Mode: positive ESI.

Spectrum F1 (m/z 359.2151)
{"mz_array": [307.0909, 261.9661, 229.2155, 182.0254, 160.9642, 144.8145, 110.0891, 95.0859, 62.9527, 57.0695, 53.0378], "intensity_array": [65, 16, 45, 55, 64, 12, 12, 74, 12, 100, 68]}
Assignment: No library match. No formula scored well. By mass alone: 57.0695 C4H9+, 53.0378 C4H5+. Observed at 1371 s. CE 20.

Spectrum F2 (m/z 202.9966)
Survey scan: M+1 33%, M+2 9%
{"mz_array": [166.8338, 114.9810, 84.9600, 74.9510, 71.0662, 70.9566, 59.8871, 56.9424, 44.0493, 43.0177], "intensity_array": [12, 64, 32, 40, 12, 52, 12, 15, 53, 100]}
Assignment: Likely inorganic or metal-containing ion. Confidence 0.65. Observed at 1371 s. CE 20.

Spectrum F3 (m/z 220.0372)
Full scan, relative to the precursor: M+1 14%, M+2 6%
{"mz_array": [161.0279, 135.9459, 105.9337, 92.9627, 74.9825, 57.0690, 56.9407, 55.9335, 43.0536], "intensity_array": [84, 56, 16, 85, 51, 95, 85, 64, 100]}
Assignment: Likely inorganic or metal-containing ion. Confidence 0.65. Observed at 1372 s. CE 20.

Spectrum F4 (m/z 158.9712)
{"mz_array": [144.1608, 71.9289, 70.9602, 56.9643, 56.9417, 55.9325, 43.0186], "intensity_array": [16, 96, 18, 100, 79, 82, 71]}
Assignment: Likely inorganic or metal-containing ion. A better scan would help confirm this. Confidence 0.78. Observed at 1372 s. CE 20.

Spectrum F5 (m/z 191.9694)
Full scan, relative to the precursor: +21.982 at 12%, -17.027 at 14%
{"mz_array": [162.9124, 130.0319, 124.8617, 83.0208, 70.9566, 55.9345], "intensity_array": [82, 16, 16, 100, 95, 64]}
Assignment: Likely inorganic or metal-containing ion. Confidence 0.65. Observed at 1372 s. CE 20.

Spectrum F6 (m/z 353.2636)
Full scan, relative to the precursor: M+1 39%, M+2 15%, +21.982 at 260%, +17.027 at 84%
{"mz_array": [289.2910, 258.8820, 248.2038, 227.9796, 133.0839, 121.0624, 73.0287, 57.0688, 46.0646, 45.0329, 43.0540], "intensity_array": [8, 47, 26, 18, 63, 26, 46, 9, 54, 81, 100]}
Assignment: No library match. No formula scored well. By mass alone: 46.0646 C2H8N+, 45.0329 C2H5O+, 43.0540 C3H7+. Observed at 1372 s. CE 20.

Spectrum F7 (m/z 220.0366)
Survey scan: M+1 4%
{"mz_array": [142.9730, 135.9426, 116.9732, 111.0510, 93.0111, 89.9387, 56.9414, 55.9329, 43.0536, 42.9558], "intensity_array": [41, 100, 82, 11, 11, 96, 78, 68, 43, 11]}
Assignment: Likely inorganic or metal-containing ion. Confidence 0.65. Observed at 1372 s. CE 20.

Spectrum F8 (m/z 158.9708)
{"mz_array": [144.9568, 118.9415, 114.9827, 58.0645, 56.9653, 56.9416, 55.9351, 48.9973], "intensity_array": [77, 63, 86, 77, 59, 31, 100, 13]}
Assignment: Likely inorganic or metal-containing ion. Confidence 0.65. Observed at 1372 s. CE 20.

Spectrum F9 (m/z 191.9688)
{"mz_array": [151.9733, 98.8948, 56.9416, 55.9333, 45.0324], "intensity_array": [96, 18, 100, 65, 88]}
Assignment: Likely inorganic or metal-containing ion. Confidence 0.65. Observed at 1372 s. CE 20.

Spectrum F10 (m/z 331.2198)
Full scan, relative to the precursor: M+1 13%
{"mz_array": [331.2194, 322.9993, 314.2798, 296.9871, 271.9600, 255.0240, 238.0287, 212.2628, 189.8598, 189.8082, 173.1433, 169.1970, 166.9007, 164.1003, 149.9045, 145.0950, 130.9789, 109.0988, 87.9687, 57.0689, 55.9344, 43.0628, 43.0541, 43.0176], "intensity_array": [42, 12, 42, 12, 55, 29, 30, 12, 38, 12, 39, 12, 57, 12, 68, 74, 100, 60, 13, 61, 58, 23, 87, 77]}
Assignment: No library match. No formula scored well. By mass alone: 57.0689 C4H9+, 43.0541 C3H7+, 43.0176 C2H3O+. Observed at 1373 s. CE 20.

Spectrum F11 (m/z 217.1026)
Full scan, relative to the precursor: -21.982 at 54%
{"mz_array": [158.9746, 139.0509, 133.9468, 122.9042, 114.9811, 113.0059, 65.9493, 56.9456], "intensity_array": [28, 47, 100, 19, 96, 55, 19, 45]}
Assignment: Likely inorganic or metal-containing ion. A better scan would help confirm this. Confidence 0.78. Observed at 1373 s. CE 20.

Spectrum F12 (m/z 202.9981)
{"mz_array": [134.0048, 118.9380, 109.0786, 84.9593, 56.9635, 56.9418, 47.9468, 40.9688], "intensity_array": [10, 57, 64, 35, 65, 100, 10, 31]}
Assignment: Likely inorganic or metal-containing ion. Confidence 0.65. Observed at 1373 s. CE 20.

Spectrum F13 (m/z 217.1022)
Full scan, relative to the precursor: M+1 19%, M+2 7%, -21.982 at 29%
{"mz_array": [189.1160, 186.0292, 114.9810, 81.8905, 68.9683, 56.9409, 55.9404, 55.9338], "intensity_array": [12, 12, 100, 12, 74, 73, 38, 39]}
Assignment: Likely inorganic or metal-containing ion. A better scan would help confirm this. Confidence 0.78. Observed at 1373 s. CE 20.

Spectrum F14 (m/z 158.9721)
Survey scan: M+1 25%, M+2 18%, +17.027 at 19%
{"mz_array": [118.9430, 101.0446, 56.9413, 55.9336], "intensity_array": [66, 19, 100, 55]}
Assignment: Likely inorganic or metal-containing ion. Confidence 0.65. Observed at 1374 s. CE 20.

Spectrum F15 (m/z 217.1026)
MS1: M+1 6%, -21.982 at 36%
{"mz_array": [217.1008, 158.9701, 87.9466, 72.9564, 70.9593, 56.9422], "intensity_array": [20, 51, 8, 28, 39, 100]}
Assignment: Likely inorganic or metal-containing ion. A better scan would help confirm this. Confidence 0.78. Observed at 1374 s. CE 20.

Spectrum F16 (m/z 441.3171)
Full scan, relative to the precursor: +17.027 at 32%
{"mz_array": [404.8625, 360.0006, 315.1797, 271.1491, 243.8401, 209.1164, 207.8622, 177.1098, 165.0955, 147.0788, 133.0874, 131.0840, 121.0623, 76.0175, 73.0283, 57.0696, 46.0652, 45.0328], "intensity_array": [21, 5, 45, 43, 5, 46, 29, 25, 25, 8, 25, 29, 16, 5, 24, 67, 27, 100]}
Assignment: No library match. No formula scored well. By mass alone: 73.0283 C3H5O2+, 57.0696 C4H9+, 46.0652 C2H8N+, 45.0328 C2H5O+. Observed at 1375 s. CE 20.

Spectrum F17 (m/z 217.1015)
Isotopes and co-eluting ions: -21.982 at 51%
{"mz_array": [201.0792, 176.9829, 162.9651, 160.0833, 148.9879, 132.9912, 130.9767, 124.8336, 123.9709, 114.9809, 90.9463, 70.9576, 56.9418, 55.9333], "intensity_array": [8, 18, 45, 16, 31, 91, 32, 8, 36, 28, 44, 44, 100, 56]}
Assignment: Likely inorganic or metal-containing ion. A better scan would help confirm this. Confidence 0.76. Observed at 1375 s. CE 20.

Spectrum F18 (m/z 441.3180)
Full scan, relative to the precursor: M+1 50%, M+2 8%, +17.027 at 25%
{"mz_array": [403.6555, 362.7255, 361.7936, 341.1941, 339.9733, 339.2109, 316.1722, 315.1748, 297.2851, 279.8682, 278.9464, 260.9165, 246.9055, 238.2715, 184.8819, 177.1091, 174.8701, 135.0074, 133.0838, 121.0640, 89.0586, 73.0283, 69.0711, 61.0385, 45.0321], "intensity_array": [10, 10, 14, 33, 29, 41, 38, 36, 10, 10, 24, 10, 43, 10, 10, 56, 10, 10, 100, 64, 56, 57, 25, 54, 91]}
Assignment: Ion formula probably C25H45O6+. A better scan would help confirm this. Much of the strong signal is not assigned to this ion. Observed at 1376 s. CE 20.

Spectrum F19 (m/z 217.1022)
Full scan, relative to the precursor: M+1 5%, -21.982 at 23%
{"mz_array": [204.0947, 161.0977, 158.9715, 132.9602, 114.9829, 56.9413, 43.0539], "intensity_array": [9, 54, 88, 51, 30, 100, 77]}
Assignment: Likely inorganic or metal-containing ion. A better scan would help confirm this. Confidence 0.78. Observed at 1376 s. CE 20.

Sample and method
Organism: Homo sapiens
Mass spectrometer: Bruker TIMS tof MS
Preparation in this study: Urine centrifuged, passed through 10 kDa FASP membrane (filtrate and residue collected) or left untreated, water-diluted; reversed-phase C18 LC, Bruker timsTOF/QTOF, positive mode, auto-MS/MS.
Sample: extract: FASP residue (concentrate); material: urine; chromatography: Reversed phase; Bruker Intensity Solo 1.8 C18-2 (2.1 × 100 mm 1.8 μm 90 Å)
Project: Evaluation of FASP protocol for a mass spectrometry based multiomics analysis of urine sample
